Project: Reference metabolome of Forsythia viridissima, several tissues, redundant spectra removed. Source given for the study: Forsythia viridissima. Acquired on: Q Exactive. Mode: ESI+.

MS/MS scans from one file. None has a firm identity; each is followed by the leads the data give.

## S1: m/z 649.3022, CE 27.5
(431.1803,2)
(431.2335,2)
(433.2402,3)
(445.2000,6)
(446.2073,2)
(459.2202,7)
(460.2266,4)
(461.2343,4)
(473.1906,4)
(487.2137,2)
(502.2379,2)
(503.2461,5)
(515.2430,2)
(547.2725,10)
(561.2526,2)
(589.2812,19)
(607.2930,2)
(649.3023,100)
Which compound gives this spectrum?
Losses from the precursor: C2H2O to 607.2930, C2H4O2 to 589.2812, C6H10O4 to 503.2461. No formula scored well. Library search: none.

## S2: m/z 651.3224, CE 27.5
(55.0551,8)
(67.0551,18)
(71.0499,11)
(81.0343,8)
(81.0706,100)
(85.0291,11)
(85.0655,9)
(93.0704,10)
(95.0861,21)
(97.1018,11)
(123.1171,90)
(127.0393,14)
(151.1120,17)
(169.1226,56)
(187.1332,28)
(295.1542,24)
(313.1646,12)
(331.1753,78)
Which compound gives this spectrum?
Ion formula probably C30H51O15+.
Peaks:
m/z 331.1753 C16H27O7+
m/z 313.1646 C16H25O6+
m/z 295.1542 C16H23O5+
m/z 187.1332 C10H19O3+
m/z 169.1226 C10H17O2+
m/z 151.1120 C10H15O+
m/z 127.0393 C6H7O3+
m/z 123.1171 C9H15+
m/z 97.1018 C7H13+
m/z 95.0861 C7H11+
m/z 93.0704 C7H9+
m/z 85.0655 C5H9O+
m/z 85.0291 C4H5O2+
m/z 81.0706 C6H9+
m/z 81.0343 C5H5O+
m/z 71.0499 C4H7O+
m/z 67.0551 C5H7+
m/z 55.0551 C4H7+

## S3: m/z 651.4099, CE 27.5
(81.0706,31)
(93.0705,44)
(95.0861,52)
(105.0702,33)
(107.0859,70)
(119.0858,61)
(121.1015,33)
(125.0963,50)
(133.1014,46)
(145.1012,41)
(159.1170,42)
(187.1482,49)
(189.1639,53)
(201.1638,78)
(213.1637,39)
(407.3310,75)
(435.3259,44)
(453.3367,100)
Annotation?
Likely Arjunglucoside II, CC1(C)CCC2(C(=O)OC3OC(CO)C(O)C(O)C3O)CCC3(C)C(=CCC4C5(C)CC(O)C(O)C(C)(CO)C5CCC43C)C2C1 or a close isomer (C36H58O10, [M+H]+).
Peaks:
m/z 453.3367 C30H45O3+
m/z 407.3310 C29H43O+
m/z 213.1637 C16H21+
m/z 201.1638 C15H21+
m/z 189.1639 C14H21+
m/z 187.1482 C14H19+
m/z 159.1170 C12H15+
m/z 145.1012 C11H13+
m/z 133.1014 C10H13+
m/z 125.0963 C8H13O+
m/z 121.1015 C9H13+
m/z 119.0858 C9H11+
m/z 107.0859 C8H11+
m/z 105.0702 C8H9+
m/z 95.0861 C7H11+
m/z 93.0705 C7H9+
m/z 81.0706 C6H9+

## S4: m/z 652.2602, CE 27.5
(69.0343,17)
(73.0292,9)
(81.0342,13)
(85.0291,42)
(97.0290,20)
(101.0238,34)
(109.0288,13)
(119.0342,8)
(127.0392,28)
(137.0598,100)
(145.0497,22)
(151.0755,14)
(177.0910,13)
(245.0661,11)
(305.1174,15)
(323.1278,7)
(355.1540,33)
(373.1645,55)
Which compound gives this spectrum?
C31H42NO14+; most likely C31H38O14 as [M+NH4]+. No structure assigned.
Peaks:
m/z 373.1645 C21H25O6+
m/z 355.1540 C21H23O5+
m/z 323.1278 C20H19O4+
m/z 305.1174 C20H17O3+
m/z 245.0661 C10H13O7+
m/z 177.0910 C11H13O2+
m/z 151.0755 C9H11O2+
m/z 145.0497 C6H9O4+
m/z 137.0598 C8H9O2+
m/z 127.0392 C6H7O3+
m/z 119.0342 C4H7O4+
m/z 109.0288 C6H5O2+
m/z 101.0238 C4H5O3+
m/z 97.0290 C5H5O2+
m/z 85.0291 C4H5O2+
m/z 81.0342 C5H5O+
m/z 73.0292 C3H5O2+
m/z 69.0343 C4H5O+

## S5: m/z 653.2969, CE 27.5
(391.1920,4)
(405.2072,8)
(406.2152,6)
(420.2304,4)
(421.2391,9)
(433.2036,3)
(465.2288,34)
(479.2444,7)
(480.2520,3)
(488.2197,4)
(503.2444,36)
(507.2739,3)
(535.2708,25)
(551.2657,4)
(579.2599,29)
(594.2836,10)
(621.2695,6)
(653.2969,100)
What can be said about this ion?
C37H41N4O7+; most likely C37H40N4O7 as [M+H]+. No structure assigned.
Peaks:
m/z 653.2969 C37H41N4O7+ precursor
m/z 594.2836 C35H38N4O5+•
m/z 579.2599 C34H35N4O5+
m/z 551.2657 C33H35N4O4+
m/z 488.2197 C28H30N3O5+
m/z 433.2036 C28H25N4O+
Chance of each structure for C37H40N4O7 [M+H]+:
C=Cc1c2[nH]c(c1C)C=C1N=C(C(=C(O)C(=O)OC)C3=NC(=CC4=NC(=C2)C(C)=C4CC)C(C)=C3C(=O)OC)C(CCC(=O)OC)C1C (0.07)
C=Cc1c(C)c2cc3nc(c4c5nc(cc6[nH]c(cc1[nH]2)c(C)c6CC)C(C)=C5C(=O)OC4(OC)C(=O)OC)C(CCC(=O)OC)C3C (0.04)
not listed (0.89)

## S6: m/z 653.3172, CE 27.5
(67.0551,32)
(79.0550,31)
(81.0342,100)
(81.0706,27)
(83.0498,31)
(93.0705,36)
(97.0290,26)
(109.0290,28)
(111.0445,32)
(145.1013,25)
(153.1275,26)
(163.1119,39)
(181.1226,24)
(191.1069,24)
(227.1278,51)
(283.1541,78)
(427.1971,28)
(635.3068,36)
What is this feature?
Losses from the precursor: H2O to 635.3068. Small ions: 163.1119 C11H15O+, 153.1275 C10H17O+, 145.1013 C11H13+, 111.0445 C6H7O2+, 109.0290 C6H5O2+, 97.0290 C5H5O2+, 93.0705 C7H9+, 83.0498 C5H7O+, 81.0706 C6H9+. No formula scored well. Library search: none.

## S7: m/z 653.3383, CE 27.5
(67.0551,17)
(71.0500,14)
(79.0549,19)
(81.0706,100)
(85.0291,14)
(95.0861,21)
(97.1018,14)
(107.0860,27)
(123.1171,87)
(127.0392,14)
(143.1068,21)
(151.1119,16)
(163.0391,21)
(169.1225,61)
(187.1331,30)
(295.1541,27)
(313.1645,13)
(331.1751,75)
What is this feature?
Ion formula probably C30H53O15+.
Peaks:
m/z 331.1751 C16H27O7+
m/z 313.1645 C16H25O6+
m/z 295.1541 C16H23O5+
m/z 187.1331 C10H19O3+
m/z 169.1225 C10H17O2+
m/z 163.0391 C9H7O3+
m/z 151.1119 C10H15O+
m/z 143.1068 C8H15O2+
m/z 127.0392 C6H7O3+
m/z 123.1171 C9H15+
m/z 107.0860 C8H11+
m/z 97.1018 C7H13+
m/z 95.0861 C7H11+
m/z 85.0291 C4H5O2+
m/z 81.0706 C6H9+
m/z 79.0549 C6H7+
m/z 71.0500 C4H7O+
m/z 67.0551 C5H7+

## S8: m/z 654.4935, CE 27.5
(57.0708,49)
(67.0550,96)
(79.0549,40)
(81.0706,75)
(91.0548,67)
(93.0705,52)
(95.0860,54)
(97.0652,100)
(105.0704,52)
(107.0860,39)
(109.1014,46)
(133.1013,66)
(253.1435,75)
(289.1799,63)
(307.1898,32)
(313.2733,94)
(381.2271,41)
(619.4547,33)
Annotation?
Small ions: 133.1013 C10H13+, 109.1014 C8H13+, 107.0860 C8H11+, 105.0704 C8H9+, 97.0652 C6H9O+, 95.0860 C7H11+, 93.0705 C7H9+, 91.0548 C7H7+, 81.0706 C6H9+, 79.0549 C6H7+. Possible markers: 91.0548 (benzyl or tropylium). No formula scored well. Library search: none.

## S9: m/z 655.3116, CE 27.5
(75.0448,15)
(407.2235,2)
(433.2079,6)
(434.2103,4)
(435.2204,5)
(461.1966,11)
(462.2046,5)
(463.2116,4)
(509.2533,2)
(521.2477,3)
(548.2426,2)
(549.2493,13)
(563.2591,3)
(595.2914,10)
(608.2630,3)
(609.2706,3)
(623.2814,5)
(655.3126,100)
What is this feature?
Losses from the precursor: C2H6O to 609.2706, C2H4O2 to 595.2914, C6H10O4 to 509.2533. No formula scored well. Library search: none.

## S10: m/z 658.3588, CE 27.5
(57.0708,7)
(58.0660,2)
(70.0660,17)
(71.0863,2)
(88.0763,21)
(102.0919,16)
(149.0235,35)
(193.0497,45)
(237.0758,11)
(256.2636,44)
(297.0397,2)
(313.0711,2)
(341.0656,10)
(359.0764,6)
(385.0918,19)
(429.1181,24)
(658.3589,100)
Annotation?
Candidate ion formulas, none certain: C36H52NO10+ (81% of fragment height). Assuming C36H52NO10+: fragments: 429.1181 C22H21O9+, 385.0918 C20H17O8+, 359.0764 C18H15O8+, 341.0656 C18H13O7+, 313.0711 C17H13O6+, 297.0397 C16H9O6+, 256.2636 C16H34NO+, 237.0758 C12H13O5+, 193.0497 C10H9O4+, 149.0235 C8H5O3+, 102.0919 C5H12NO+, 88.0763 C4H10NO+, 71.0863 C5H11+, 70.0660 C4H8N+, 58.0660 C3H8N+, 57.0708 C4H9+. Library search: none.

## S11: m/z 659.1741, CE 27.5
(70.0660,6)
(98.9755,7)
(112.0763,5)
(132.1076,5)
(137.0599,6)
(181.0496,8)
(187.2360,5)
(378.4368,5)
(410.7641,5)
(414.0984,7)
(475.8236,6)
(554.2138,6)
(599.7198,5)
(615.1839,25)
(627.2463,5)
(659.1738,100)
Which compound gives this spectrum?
Losses from the precursor: CO2 to 615.1839. Small ions: 112.0763 C6H10NO+. No formula scored well. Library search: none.

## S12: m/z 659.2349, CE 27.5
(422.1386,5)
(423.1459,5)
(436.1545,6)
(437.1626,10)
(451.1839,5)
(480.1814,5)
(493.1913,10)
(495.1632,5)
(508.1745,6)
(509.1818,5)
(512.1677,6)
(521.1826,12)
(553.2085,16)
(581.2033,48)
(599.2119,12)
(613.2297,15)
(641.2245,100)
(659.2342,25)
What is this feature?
Likely Cc1c(CCC(=O)O)c2cc3[nH]c(cc4nc(cc5nc(cc1[nH]2)C(=O)C5(C)CC(=O)O)C(=O)C4(C)CC(=O)O)c(C)c3CCC(=O)O (C34H34N4O10, [M+H]+). Likely class: Tetrapyrroles and derivatives.
Peaks:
m/z 659.2342 C34H35N4O10+ precursor
m/z 641.2245 C34H33N4O9+
m/z 613.2297 C33H33N4O8+
m/z 581.2033 C32H29N4O7+
m/z 512.1677 C25H26N3O9+
m/z 480.1814 C30H26NO5+
m/z 451.1839 C20H27N4O8+
m/z 437.1626 C26H21N4O3+
m/z 436.1545 C28H22NO4+
Chance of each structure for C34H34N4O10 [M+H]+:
Cc1c(CCC(=O)O)c2cc3[nH]c(cc4nc(cc5nc(cc1[nH]2)C(=O)C5(C)CC(=O)O)C(=O)C4(C)CC(=O)O)c(C)c3CCC(=O)O (0.73)
not listed (0.27)

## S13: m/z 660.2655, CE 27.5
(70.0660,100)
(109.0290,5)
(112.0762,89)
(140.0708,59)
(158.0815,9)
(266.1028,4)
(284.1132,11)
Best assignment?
Small ions: 158.0815 C7H12NO3+, 140.0708 C7H10NO2+, 112.0762 C6H10NO+. No formula scored well. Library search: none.

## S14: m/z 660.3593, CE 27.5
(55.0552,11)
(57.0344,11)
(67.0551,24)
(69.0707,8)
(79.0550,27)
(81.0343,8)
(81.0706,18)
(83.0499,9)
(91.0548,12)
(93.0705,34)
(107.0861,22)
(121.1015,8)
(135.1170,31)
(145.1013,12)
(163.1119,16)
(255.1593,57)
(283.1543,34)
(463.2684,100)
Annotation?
C32H54NO13+; most likely C32H50O13 as [M+NH4]+. No structure assigned.
Peaks:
m/z 283.1543 C15H23O5+
m/z 255.1593 C14H23O4+
m/z 163.1119 C11H15O+
m/z 145.1013 C11H13+
m/z 135.1170 C10H15+
m/z 121.1015 C9H13+
m/z 107.0861 C8H11+
m/z 93.0705 C7H9+
m/z 91.0548 C7H7+
m/z 83.0499 C5H7O+
m/z 81.0706 C6H9+
m/z 81.0343 C5H5O+
m/z 79.0550 C6H7+
m/z 69.0707 C5H9+
m/z 67.0551 C5H7+
m/z 57.0344 C3H5O+
m/z 55.0552 C4H7+

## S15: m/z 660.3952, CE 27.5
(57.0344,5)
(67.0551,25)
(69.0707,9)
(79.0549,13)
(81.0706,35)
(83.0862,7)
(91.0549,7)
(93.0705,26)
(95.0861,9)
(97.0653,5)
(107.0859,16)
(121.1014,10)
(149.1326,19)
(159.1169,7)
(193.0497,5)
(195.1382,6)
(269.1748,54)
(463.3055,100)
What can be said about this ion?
C33H58NO12+; most likely C33H54O12 as [M+NH4]+. No structure assigned.
Peaks:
m/z 463.3055 C27H43O6+
m/z 269.1748 C15H25O4+
m/z 195.1382 C12H19O2+
m/z 193.0497 C10H9O4+
m/z 159.1169 C12H15+
m/z 149.1326 C11H17+
m/z 121.1014 C9H13+
m/z 107.0859 C8H11+
m/z 97.0653 C6H9O+
m/z 95.0861 C7H11+
m/z 93.0705 C7H9+
m/z 91.0549 C7H7+
m/z 83.0862 C6H11+
m/z 81.0706 C6H9+
m/z 79.0549 C6H7+
m/z 69.0707 C5H9+
m/z 67.0551 C5H7+
m/z 57.0344 C3H5O+
